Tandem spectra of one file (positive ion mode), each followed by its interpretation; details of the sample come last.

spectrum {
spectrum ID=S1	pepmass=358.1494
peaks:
358.1492 = 75% C16H24NO8+ (precursor)
196.0967 = 54% C10H14NO3+
178.0861 = 100% C10H12NO2+
164.0704 = 68% C9H10NO2+
163.0625 = 21% C9H9NO2+•
162.0549 = 23% C9H8NO2+
148.0755 = 18% C9H10NO+
147.0680 = 17% C9H9NO+•
146.0600 = 59% C9H8NO+
136.0757 = 66% C8H10NO+
132.0444 = 28% C8H6NO+
97.0288 = 21% C5H5O2+
85.0290 = 36% C4H5O2+
69.0342 = 29% C4H5O+
}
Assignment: [M+H-H2O]+ of C16H25NO9; a weak lead is Simmondsin, COC1CC(OC2OC(CO)C(O)C(O)C2O)C(=CC#N)C(O)C1OC or something close to it. Estimated probability 0.51. Energy setting: 27.5.
Possible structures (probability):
51% Simmondsin, COC1CC(OC2OC(CO)C(O)C(O)C2O)C(=CC#N)C(O)C1OC as [M+H-H2O]+
7% COC1CC(C=CC(=O)OC2OC(CO)C(O)C(O)C2O)=CC=C1N as [M+H]+
42% none of these

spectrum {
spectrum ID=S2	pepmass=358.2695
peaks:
245.1856 = 7% C12H25N2O3+
227.1750 = 14% C12H23N2O2+
199.1803 = 28% C11H23N2O+
86.0969 = 100% C5H12N+
69.0706 = 5% C5H9+
}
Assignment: Likely formula C18H35N3O4 ([M+H]+, ion C18H36N3O4+). Estimated probability 0.99. Energy setting: 27.5.
Possible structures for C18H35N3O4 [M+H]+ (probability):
15% Leu-leu-leu, CC(C)CC(N)C(=O)NC(CC(C)C)C(=O)NC(CC(C)C)C(=O)O
4% Ile-Ile-Ile, CCC(C)C(N)C(=O)NC(C(=O)NC(C(=O)O)C(C)CC)C(C)CC
81% none of these

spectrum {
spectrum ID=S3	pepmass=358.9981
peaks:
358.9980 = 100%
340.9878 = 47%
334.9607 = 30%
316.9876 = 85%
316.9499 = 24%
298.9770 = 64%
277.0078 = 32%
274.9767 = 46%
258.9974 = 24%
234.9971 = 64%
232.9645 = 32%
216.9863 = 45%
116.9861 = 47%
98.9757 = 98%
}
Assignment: Likely inorganic or metal-containing ion. Estimated probability 0.80. Energy setting: 27.5.

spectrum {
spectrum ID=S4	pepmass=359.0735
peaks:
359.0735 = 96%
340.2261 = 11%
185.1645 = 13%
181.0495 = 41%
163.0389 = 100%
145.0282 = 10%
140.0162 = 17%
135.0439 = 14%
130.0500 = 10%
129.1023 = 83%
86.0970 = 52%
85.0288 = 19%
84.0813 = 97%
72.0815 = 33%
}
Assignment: Low-mass fragments fit 130.0500 C5H8NO3+, 129.1023 C6H13N2O+, 86.0970 C5H12N+, 85.0288 C4H5O2+, 84.0813 C5H10N+, 72.0815 C4H10N+. Formula candidates: C14H19N2O5S2+ (93% of fragment height). Energy setting: 27.5.

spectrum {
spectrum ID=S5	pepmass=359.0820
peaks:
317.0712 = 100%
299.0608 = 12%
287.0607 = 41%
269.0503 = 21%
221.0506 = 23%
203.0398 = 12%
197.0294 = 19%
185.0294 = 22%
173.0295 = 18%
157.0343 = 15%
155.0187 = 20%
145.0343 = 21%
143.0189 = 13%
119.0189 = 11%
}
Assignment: Mass differences fit C2H2O to 317.0712, C2H4O2 to 299.0608, C6H10O5 to 197.0294. Energy setting: 27.5.

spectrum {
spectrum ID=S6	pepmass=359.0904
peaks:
258.0428 = 25% C10H12NO5S+
256.0636 = 34% C11H14NO4S+
243.0432 = 67% C9H11N2O4S+
238.0528 = 82% C11H12NO3S+
163.0387 = 30% C9H7O3+
142.0320 = 31% C6H8NOS+
140.0163 = 100% C6H6NOS+
130.0498 = 51% C5H8NO3+
112.0394 = 28% C5H6NO2+
112.0219 = 41% C5H6NS+
110.0603 = 22% C6H8NO+
96.0448 = 34% C5H6NO+
84.0449 = 39% C4H6NO+
55.0186 = 31% C3H3O+
}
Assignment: Likely formula C14H18N2O7S ([M+H]+, ion C14H19N2O7S+). Estimated probability 0.72. Energy setting: 27.5.
Possible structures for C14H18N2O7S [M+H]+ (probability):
13% 16-Hydroxyadipoyl-7-ADCA, CC1=C(C(=O)O)N2C(=O)C(NC(=O)CCCC(O)C(=O)O)C2SC1
9% Cc1ccc(S(=O)(=O)NC(CCC(=O)O)C(=O)NCC(=O)O)cc1 (in silico)
4% CC(=O)NC(CSC1=C(C(=O)O)N2C(=O)C(C(C)O)C2C1)C(=O)O
74% none of these

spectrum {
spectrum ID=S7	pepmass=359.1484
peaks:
359.1474 = 11% C20H23O6+ (precursor)
313.1064 = 11% C18H17O5+
205.0853 = 13% C12H13O3+
187.0751 = 16% C12H11O2+
175.0752 = 19% C11H11O2+
161.0596 = 25% C10H9O2+
151.0752 = 11% C9H11O2+
149.0594 = 11% C9H9O2+
147.0438 = 15% C9H7O2+
137.0596 = 100% C8H9O2+
131.0489 = 11% C9H7O+
119.0493 = 22% C8H7O+
103.0544 = 10% C8H7+
91.0546 = 22% C7H7+
}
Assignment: Tentatively COc1cc(C(O)C(CO)Oc2ccc(C=CCO)cc2OC)ccc1O (C20H24O7, [M+H-H2O]+). Estimated probability 0.57. Energy setting: 27.5.
Possible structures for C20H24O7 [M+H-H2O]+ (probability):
57% COc1cc(C(O)C(CO)Oc2ccc(C=CCO)cc2OC)ccc1O
43% none of these

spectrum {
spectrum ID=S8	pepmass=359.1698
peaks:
197.1170 = 100% C11H17O3+
179.1065 = 38% C11H15O2+
161.0960 = 10% C11H13O+
137.0598 = 7% C8H9O2+
135.1167 = 21% C10H15+
133.1010 = 20% C10H13+
107.0859 = 19% C8H11+
105.0702 = 9% C8H9+
97.0289 = 7% C5H5O2+
93.0704 = 8% C7H9+
91.0547 = 6% C7H7+
86.0971 = 8%
85.0290 = 30% C4H5O2+
69.0342 = 7% C4H5O+
}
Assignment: [M+H]+ of C17H26O8; a weak lead is CC1(C)CC(OC2OC(CO)C(O)C(O)C2O)CC2(C)OC(=O)C=C12 or something close to it. Estimated probability 0.60. Energy setting: 27.5.
Possible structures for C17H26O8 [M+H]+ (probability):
60% CC1(C)CC(OC2OC(CO)C(O)C(O)C2O)CC2(C)OC(=O)C=C12
40% none of these

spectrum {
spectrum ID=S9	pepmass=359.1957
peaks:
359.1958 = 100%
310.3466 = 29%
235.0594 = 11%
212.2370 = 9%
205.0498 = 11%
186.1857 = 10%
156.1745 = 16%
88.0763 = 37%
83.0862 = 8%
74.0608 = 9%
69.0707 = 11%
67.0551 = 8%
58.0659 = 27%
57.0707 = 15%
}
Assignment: Low-mass fragments fit 156.1745 C10H22N+, 88.0763 C4H10NO+, 83.0862 C6H11+, 74.0608 C3H8NO+, 69.0707 C5H9+, 58.0659 C3H8N+, 57.0707 C4H9+. Energy setting: 27.5.

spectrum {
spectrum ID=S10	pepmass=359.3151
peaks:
341.3044 = 50% C21H41O3+
296.2945 = 88%
109.1014 = 26% C8H13+
105.0371 = 47%
97.1016 = 20% C7H13+
95.0860 = 58% C7H11+
85.1018 = 41% C6H13+
83.0860 = 17% C6H11+
81.0705 = 36% C6H9+
71.0863 = 73% C5H11+
69.0706 = 20% C5H9+
67.0549 = 29% C5H7+
57.0707 = 100% C4H9+
55.0550 = 17% C4H7+
}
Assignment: Probably MG 18:0, C21H42O4, as [M+H]+. Estimated probability 0.74. Energy setting: 27.5.

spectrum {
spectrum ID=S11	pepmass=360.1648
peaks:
208.0967 = 6% C11H14NO3+
191.0701 = 5% C11H11O3+
181.0854 = 8% C10H13O3+
163.0751 = 32% C10H11O2+
145.0648 = 2%
145.0497 = 3%
135.0803 = 2%
127.0391 = 2%
124.0476 = 3%
123.0441 = 100% C7H7O2+
97.0289 = 3%
85.0289 = 12% C4H5O2+
72.0815 = 4%
69.0341 = 2%
}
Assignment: [M+NH4]+ of C16H22O8; a weak lead is CC(=O)CCc1ccc(OC2OC(CO)C(O)C(O)C2O)c(O)c1 or something close to it. Estimated probability 0.51. Energy setting: 27.5.
Possible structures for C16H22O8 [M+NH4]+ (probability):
16% Myzodendrone, CC(=O)CCc1ccc(O)c(OC2OC(CO)C(O)C(O)C2O)c1
8% CC(=O)CCc1ccc(OC2OC(CO)C(O)C(O)C2O)c(O)c1
76% none of these

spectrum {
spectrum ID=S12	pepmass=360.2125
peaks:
243.1337 = 13% C11H19N2O4+
229.1178 = 10% C10H17N2O4+
225.1230 = 5% C11H17N2O3+
215.1388 = 31% C10H19N2O3+
201.1230 = 14% C9H17N2O3+
197.1286 = 14% C10H17N2O2+
183.1126 = 18% C9H15N2O2+
163.0390 = 6% C9H7O3+
132.1019 = 16% C6H14NO2+
118.0863 = 27% C5H12NO2+
102.0553 = 21% C4H8NO2+
86.0969 = 100% C5H12N+
84.0449 = 35% C4H6NO+
72.0815 = 63% C4H10N+
}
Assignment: [M+H]+ of C16H29N3O6; a weak lead is Glu-Val-Leu, CC(C)CC(NC(=O)C(NC(=O)C(N)CCC(=O)O)C(C)C)C(=O)O or something close to it. Estimated probability 0.52. Energy setting: 27.5.
Possible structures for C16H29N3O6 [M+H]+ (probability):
30% Glu-Val-Ile, CCC(C)C(NC(=O)C(NC(=O)C(N)CCC(=O)O)C(C)C)C(=O)O
10% Glu-Val-Leu, CC(C)CC(NC(=O)C(NC(=O)C(N)CCC(=O)O)C(C)C)C(=O)O
60% none of these

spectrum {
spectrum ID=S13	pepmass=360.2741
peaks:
277.2158 = 37% C18H29O2+
203.1274 = 100% C10H19O4+
135.0806 = 23% C9H11O+
125.0961 = 98% C8H13O+
107.0857 = 46% C8H11+
97.1015 = 80% C7H13+
93.0702 = 27% C7H9+
83.0861 = 48% C6H11+
81.0704 = 41% C6H9+
81.0341 = 16% C5H5O+
79.0549 = 39% C6H7+
69.0705 = 18% C5H9+
67.0549 = 46% C5H7+
55.0550 = 72% C4H7+
}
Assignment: Likely formula C19H34O5 ([M+NH4]+, ion C19H38NO5+). Estimated probability 0.87. Energy setting: 27.5.
Possible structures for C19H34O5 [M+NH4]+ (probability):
8% 10-nonanoyloxy-10-oxodecanoic acid, CCCCCCCCC(=O)OC(=O)CCCCCCCCC(=O)O
4% 9-decanoyloxy-9-oxononanoic acid, CCCCCCCCCC(=O)OC(=O)CCCCCCCC(=O)O
88% none of these

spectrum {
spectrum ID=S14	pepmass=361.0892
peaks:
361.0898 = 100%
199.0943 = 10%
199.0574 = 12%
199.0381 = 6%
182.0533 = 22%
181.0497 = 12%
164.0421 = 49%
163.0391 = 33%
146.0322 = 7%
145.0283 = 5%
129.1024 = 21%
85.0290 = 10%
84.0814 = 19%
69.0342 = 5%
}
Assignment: Low-mass fragments fit 129.1024 C6H13N2O+, 85.0290 C4H5O2+, 84.0814 C5H10N+, 69.0342 C4H5O+. Formula candidates: C14H13N6O6+ (89% of fragment height). Energy setting: 27.5.

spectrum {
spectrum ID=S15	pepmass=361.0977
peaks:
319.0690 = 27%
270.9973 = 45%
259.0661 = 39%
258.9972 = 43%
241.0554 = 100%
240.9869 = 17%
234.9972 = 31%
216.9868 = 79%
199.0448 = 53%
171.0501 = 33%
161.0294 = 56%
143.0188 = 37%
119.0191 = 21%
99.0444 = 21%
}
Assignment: Mass differences fit C6H10O5 to 199.0448. Low-mass fragments fit 99.0444 C5H7O2+. Energy setting: 27.5.

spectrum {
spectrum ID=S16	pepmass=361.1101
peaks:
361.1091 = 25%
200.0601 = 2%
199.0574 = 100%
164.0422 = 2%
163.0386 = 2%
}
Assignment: Mass differences fit C6H10O5 to 199.0574. Energy setting: 27.5.

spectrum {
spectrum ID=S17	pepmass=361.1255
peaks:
209.1012 = 2%
199.0944 = 12% C8H16NaO4+
199.0575 = 100% C7H12NaO5+
192.0740 = 2%
185.0420 = 4%
181.0490 = 2%
164.0420 = 6%
163.0387 = 4% C9H7O3+
137.0595 = 2%
123.0441 = 3%
85.0289 = 3%
}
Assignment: Best ion formula, uncertain: C17H22NaO7+. Estimated probability 0.54. Energy setting: 27.5.

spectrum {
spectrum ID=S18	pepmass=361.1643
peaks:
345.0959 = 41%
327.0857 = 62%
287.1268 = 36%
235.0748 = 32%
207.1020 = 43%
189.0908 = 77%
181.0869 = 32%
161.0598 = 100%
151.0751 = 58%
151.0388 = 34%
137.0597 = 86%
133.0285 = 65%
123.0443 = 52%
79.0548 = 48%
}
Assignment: Low-mass fragments fit 123.0443 C7H7O2+, 79.0548 C6H7+. Energy setting: 27.5.

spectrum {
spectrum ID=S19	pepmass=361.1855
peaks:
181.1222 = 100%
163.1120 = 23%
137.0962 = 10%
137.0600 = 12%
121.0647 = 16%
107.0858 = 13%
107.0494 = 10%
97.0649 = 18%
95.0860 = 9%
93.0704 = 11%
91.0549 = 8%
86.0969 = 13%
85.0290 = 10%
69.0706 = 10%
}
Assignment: Mass differences fit C6H12O6 to 181.1222. Low-mass fragments fit 163.1120 C11H15O+, 137.0962 C9H13O+, 107.0858 C8H11+, 107.0494 C7H7O+, 97.0649 C6H9O+, 95.0860 C7H11+, 93.0704 C7H9+, 91.0549 C7H7+, 86.0969 C5H12N+, 85.0290 C4H5O2+, 69.0706 C5H9+. Energy setting: 27.5.

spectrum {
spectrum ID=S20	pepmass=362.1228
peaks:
362.1227 = 100% C18H20NO7+ (precursor)
281.0806 = 8% C17H13O4+
253.0857 = 11% C16H13O3+
239.0702 = 7% C15H11O3+
235.0750 = 9% C16H11O2+
199.0750 = 9% C13H11O2+
181.0644 = 30% C13H9O+
171.0801 = 9% C12H11O+
153.0696 = 11% C12H9+
146.0598 = 30% C9H8NO+
101.0236 = 14% C4H5O3+
97.0287 = 11% C5H5O2+
73.0290 = 10% C3H5O2+
55.0186 = 11% C3H3O+
}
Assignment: Best ion formula, uncertain: C18H20NO7+. Estimated probability 0.80. Energy setting: 27.5.

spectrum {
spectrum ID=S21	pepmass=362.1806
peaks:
165.0910 = 20% C10H13O2+
151.0387 = 4%
131.0687 = 3%
130.0651 = 100%
127.0389 = 3%
123.0441 = 52% C7H7O2+
109.0287 = 5% C6H5O2+
97.0288 = 3%
85.0289 = 7% C4H5O2+
81.0341 = 6% C5H5O+
}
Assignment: Best ion formula, uncertain: C16H28NO8+. Estimated probability 0.58. Energy setting: 27.5.

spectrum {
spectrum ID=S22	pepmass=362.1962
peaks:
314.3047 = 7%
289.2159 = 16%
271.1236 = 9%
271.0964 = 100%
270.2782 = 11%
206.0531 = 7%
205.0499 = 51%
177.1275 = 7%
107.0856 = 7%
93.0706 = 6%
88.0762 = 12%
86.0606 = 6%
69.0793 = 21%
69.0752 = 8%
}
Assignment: Best ion formula, uncertain: C20H28NO5+. Much of the strong signal is not assigned to this ion. Energy setting: 27.5.

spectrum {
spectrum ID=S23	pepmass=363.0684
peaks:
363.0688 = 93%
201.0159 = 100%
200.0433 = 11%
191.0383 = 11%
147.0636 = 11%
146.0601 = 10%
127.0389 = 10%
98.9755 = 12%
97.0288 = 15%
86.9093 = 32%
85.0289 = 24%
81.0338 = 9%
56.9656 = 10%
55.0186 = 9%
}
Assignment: Mass differences fit C6H10O5 to 201.0159. Low-mass fragments fit 97.0288 C5H5O2+, 85.0289 C4H5O2+, 81.0338 C5H5O+, 55.0186 C3H3O+. Energy setting: 27.5.

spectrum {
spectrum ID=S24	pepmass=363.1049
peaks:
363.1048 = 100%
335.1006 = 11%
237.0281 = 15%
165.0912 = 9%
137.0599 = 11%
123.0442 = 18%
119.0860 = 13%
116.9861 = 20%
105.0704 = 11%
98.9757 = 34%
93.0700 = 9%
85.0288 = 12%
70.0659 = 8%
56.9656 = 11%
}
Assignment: Low-mass fragments fit 123.0442 C7H7O2+, 119.0860 C9H11+, 105.0704 C8H9+, 93.0700 C7H9+, 85.0288 C4H5O2+, 70.0659 C4H8N+. Energy setting: 27.5.

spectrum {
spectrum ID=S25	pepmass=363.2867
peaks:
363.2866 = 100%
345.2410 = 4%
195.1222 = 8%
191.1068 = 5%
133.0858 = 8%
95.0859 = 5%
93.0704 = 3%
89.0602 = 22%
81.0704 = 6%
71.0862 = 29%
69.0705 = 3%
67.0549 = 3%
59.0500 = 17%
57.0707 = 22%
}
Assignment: Low-mass fragments fit 95.0859 C7H11+, 93.0704 C7H9+, 89.0602 C4H9O2+, 81.0704 C6H9+, 71.0862 C5H11+, 69.0705 C5H9+, 67.0549 C5H7+, 59.0500 C3H7O+, 57.0707 C4H9+. Energy setting: 27.5.

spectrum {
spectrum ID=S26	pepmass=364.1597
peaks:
303.0857 = 8%
203.0521 = 26%
202.1427 = 4%
185.0418 = 10%
167.0701 = 100% C9H11O3+
156.1016 = 24% C8H14NO2+
151.0390 = 9% C8H7O3+
123.0439 = 11% C7H7O2+
116.9860 = 5%
98.9758 = 5%
97.0288 = 4%
96.0817 = 3%
85.0290 = 6% C4H5O2+
56.9656 = 4%
}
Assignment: Best ion formula, uncertain: C15H26NO9+. Estimated probability 0.80. Energy setting: 27.5.

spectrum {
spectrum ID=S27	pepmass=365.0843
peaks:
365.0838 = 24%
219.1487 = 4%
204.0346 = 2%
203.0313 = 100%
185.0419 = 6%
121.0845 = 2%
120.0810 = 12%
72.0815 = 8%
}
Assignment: Mass differences fit C6H10O5 to 203.0313. Low-mass fragments fit 120.0810 C8H10N+, 72.0815 C4H10N+. Energy setting: 27.5.

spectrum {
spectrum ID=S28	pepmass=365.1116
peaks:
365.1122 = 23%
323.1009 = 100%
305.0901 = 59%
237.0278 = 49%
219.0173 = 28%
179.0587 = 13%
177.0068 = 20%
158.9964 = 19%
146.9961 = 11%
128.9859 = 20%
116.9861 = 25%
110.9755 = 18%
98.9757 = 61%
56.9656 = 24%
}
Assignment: Probably not a sample metabolite as such: calcium adduct ion, CaC13H25O9+. Estimated probability 0.72. Energy setting: 27.5.

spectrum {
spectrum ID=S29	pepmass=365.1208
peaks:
365.1216 = 100% C18H21O8+ (precursor)
204.0742 = 4%
203.0699 = 79% C12H11O3+
203.0312 = 31%
185.0597 = 3%
185.0423 = 15%
175.0752 = 19% C11H11O2+
161.0598 = 4% C10H9O2+
160.0516 = 6%
157.0648 = 3%
147.0805 = 4% C10H11O+
129.0697 = 4% C10H9+
105.0703 = 3%
69.0342 = 2%
}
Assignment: Best ion formula, uncertain: C18H21O8+. Estimated probability 0.61. Energy setting: 27.5.

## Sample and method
Source given for the study: Clematis chinensis
Mass spectrometer: Q Exactive
Title: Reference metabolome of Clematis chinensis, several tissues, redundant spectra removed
